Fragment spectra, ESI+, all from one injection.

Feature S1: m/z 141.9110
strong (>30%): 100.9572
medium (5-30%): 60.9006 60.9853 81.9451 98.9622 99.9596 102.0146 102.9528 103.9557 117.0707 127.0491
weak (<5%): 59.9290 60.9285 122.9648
Reads as inorganic or metal-containing ion. tR 539 s.

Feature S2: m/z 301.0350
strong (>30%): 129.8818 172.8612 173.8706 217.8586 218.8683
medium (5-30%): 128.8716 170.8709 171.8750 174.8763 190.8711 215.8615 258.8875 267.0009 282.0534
Reads as inorganic or metal-containing ion. tR 539 s.

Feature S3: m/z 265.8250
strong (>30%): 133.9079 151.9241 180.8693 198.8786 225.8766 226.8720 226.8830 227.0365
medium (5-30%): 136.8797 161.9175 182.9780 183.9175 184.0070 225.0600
Reads as inorganic or metal-containing ion. tR 539 s.

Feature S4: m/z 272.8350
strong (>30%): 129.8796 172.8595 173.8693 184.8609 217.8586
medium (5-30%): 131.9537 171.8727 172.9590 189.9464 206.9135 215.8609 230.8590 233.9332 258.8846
Reads as inorganic or metal-containing ion. tR 539 s.

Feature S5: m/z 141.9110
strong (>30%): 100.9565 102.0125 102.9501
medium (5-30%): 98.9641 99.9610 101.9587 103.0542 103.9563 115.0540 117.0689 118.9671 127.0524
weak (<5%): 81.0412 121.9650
Reads as inorganic or metal-containing ion. tR 539 s.

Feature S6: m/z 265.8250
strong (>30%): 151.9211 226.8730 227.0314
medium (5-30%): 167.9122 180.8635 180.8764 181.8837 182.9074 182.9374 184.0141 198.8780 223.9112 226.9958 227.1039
Reads as inorganic or metal-containing ion. tR 540 s.

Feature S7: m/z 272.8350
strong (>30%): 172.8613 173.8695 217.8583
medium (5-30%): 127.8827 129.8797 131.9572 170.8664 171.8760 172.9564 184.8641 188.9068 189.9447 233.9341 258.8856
Reads as inorganic or metal-containing ion. tR 540 s.

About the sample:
MS platform: Xevo TQ MS
Study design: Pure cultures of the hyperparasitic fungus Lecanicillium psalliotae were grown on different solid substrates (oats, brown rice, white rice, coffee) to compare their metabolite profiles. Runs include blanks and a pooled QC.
Run type: pooled QC
Study: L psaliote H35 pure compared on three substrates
